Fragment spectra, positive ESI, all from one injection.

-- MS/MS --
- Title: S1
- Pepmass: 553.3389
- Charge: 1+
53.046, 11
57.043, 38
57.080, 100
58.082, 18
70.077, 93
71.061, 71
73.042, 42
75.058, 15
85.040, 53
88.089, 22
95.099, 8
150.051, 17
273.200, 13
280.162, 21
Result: Fragments with one fitting formula: 85.040 C3H5N2O+, 71.061 C3H7N2+. RT = 2.5 min

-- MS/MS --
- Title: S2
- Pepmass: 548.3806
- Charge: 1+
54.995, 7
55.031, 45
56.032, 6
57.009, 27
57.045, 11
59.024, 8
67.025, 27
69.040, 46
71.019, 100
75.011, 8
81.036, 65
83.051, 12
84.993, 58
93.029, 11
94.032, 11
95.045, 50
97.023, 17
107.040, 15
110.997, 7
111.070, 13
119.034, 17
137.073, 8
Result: Tentative composition C28H54NO9+. This scan alone may not settle the call. Some main peaks are unassigned, so the spectrum may be mixed. RT = 2.5 min

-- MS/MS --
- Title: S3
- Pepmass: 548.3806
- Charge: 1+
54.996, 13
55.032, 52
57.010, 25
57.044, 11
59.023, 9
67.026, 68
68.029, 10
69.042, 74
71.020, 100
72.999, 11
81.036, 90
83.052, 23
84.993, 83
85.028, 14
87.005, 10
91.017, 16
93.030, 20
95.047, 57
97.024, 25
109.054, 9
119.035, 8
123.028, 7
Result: Tentative composition C28H54NO9+. This scan alone may not settle the call. Some main peaks are unassigned, so the spectrum may be mixed. RT = 2.5 min

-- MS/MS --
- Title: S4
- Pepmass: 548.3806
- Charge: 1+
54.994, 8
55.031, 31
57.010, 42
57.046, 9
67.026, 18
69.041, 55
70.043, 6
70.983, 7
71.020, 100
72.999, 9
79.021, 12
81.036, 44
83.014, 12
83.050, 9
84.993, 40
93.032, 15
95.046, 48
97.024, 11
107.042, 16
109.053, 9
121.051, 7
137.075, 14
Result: Tentative composition C28H54NO9+. This scan alone may not settle the call. Some main peaks are unassigned, so the spectrum may be mixed. RT = 2.5 min

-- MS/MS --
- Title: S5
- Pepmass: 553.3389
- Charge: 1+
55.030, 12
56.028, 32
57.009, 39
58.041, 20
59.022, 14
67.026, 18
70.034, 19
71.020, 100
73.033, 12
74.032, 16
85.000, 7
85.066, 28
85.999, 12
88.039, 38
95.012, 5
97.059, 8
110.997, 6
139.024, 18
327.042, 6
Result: Fragments with one fitting formula: 88.039 C3H6NO2+, 85.066 C5H9O+, 55.030 C2H3N2+. RT = 2.5 min

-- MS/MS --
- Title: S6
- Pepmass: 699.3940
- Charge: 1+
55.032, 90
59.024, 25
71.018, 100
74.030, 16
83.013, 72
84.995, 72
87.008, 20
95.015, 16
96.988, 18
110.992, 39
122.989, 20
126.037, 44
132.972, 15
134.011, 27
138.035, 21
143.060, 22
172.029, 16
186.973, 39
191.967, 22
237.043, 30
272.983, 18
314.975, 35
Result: Fragments with one fitting formula: 87.008 C3H3O3+, 83.013 C4H3O2+. RT = 2.5 min

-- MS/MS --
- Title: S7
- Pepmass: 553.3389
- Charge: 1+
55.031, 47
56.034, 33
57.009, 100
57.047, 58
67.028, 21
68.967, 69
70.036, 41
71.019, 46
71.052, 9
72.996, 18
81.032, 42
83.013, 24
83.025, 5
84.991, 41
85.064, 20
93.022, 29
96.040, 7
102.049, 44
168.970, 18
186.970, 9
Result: Fragments with one fitting formula: 83.013 C4H3O2+, 67.028 C3H3N2+. RT = 2.5 min

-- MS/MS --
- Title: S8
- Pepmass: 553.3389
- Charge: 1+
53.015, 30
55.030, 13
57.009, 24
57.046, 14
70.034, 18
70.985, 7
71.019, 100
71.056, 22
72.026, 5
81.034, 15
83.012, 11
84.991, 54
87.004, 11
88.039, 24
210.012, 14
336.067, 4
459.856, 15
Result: Fragments with one fitting formula: 88.039 C3H6NO2+, 57.046 C2H5N2+, 55.030 C2H3N2+. RT = 2.5 min

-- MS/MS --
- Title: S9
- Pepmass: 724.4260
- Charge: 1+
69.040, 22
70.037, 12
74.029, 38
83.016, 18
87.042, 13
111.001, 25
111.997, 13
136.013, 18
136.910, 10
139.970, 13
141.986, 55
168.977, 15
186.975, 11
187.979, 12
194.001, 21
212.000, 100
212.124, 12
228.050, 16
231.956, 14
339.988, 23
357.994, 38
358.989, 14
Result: No annotation. RT = 2.6 min

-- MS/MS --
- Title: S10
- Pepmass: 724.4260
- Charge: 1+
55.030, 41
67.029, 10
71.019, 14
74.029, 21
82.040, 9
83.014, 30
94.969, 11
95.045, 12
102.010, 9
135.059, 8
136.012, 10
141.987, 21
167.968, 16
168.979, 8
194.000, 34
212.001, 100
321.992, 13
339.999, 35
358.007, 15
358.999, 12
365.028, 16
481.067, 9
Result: Fragments with one fitting formula: 67.029 C3H3N2+, 55.030 C2H3N2+. RT = 2.6 min

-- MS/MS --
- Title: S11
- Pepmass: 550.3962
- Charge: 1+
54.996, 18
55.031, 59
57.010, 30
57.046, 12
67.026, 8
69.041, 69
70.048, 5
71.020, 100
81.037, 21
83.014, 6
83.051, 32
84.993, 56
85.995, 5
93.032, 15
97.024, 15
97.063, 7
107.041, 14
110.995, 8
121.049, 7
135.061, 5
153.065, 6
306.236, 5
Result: Composition C28H56NO9+; not identified further. This scan alone may not settle the call. Some main peaks are unassigned, so the spectrum may be mixed. RT = 2.6 min

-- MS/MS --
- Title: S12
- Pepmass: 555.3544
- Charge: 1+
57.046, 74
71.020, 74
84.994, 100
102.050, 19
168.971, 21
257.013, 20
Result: Tentative composition C28H52NaO9+. This ion alone may not settle the call. Some main peaks are unassigned, so the spectrum may be mixed. RT = 2.6 min

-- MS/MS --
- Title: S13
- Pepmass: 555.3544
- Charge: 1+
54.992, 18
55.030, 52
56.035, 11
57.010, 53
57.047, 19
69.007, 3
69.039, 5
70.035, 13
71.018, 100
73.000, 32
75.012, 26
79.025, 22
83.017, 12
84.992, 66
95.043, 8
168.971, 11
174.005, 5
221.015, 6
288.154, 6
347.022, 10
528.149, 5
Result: Tentative composition C28H52NaO9+. This ion alone may not settle the call. Some main peaks are unassigned, so the spectrum may be mixed. RT = 2.6 min

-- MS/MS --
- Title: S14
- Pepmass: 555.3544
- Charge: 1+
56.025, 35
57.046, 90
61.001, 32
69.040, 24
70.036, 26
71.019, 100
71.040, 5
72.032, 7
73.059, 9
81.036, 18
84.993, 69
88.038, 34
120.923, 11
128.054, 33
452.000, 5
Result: Tentative composition C28H52NaO9+. This ion alone may not settle the call. Some main peaks are unassigned, so the spectrum may be mixed. RT = 2.6 min

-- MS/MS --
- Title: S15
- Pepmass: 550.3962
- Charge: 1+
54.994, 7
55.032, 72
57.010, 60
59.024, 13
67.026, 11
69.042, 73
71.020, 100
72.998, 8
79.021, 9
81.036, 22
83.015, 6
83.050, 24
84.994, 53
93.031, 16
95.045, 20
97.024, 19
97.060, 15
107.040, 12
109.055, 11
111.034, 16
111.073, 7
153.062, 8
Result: Tentative composition C28H56NO9+. This scan alone may not settle the call. Some main peaks are unassigned, so the spectrum may be mixed. RT = 2.6 min

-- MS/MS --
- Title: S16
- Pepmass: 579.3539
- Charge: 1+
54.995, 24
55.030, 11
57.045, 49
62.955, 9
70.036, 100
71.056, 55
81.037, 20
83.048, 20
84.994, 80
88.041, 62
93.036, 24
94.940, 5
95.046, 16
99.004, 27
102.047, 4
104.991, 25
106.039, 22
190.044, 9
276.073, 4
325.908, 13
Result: Tentative composition C32H51O9+. This scan alone may not settle the call. Some main peaks are unassigned, so the spectrum may be mixed. RT = 2.6 min

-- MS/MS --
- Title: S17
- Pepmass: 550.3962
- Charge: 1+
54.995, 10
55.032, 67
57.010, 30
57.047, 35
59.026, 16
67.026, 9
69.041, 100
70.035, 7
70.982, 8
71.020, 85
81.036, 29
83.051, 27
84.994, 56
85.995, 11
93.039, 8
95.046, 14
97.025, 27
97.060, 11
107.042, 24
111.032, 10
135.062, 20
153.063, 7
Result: Composition C28H56NO9+; not identified further. This scan alone may not settle the call. Some main peaks are unassigned, so the spectrum may be mixed. RT = 2.6 min

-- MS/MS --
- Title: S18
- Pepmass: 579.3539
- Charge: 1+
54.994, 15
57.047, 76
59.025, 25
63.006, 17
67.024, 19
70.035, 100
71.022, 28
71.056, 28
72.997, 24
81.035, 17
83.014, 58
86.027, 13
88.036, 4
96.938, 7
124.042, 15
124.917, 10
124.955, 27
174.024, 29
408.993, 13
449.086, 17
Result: Tentative composition C32H51O9+. This scan alone may not settle the call. Some main peaks are unassigned, so the spectrum may be mixed. RT = 2.6 min

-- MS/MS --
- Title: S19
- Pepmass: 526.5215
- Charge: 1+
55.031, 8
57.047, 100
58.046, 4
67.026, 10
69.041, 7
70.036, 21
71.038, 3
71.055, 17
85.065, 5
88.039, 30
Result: Composition C33H68NO3+; not identified further. This scan alone may not settle the call. Some main peaks are unassigned, so the spectrum may be mixed. RT = 2.6 min

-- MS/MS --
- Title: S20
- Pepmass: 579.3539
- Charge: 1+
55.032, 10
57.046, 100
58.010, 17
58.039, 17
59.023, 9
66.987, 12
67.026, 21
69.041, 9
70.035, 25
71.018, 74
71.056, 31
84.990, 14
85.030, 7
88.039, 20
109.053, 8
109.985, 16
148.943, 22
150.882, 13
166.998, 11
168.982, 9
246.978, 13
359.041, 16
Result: Tentative composition C32H51O9+. This scan alone may not settle the call. Some main peaks are unassigned, so the spectrum may be mixed. RT = 2.6 min

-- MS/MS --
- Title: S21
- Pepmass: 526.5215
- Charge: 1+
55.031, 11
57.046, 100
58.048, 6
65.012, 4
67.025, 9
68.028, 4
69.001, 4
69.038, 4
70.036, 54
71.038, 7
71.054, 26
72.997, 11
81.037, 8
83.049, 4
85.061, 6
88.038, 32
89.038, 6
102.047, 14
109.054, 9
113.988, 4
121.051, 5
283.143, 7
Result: Tentative composition C33H68NO3+. This scan alone may not settle the call. Some main peaks are unassigned, so the spectrum may be mixed. RT = 2.6 min

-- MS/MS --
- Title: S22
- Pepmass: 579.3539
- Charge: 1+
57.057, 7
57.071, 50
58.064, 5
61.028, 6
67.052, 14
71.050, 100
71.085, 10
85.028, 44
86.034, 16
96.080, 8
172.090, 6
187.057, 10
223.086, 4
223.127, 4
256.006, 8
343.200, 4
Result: Tentative composition C32H51O9+. This scan alone may not settle the call. RT = 2.6 min.
Peak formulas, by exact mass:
57.071 = C4H9+
61.028 = C2H5O2+
71.050 = C4H7O+
71.085 = C5H11+
85.028 = C4H5O2+

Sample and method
Organism or sample type: Antarctic bacteria
MS platform: Agilent QTOF
Project: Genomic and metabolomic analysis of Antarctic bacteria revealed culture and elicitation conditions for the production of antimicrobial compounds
Tags: Metabolome, Antarctic, Bacteria
Accession: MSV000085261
